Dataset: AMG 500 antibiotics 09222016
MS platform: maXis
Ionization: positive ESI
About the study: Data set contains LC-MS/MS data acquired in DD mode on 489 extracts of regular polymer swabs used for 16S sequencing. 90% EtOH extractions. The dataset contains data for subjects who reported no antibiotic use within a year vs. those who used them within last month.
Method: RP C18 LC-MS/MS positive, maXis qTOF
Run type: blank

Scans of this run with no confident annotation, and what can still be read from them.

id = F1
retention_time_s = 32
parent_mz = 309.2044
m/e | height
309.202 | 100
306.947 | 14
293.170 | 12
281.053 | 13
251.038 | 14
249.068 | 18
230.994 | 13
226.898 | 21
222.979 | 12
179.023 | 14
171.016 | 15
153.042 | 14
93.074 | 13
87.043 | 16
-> Composition C16H30NaO4+; not identified further. This ion alone may not settle the call. Much of the strong signal is not assigned to this ion.

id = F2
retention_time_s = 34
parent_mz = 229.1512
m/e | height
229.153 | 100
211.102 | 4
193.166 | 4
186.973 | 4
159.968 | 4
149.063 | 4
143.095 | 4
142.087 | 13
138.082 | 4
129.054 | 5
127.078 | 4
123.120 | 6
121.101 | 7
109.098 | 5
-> No annotation.

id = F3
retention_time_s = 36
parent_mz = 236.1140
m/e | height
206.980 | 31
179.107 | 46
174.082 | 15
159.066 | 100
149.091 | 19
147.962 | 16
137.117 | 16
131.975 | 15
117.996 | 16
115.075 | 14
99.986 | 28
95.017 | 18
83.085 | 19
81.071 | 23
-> Low-mass fragments fit 83.085 C6H11+.
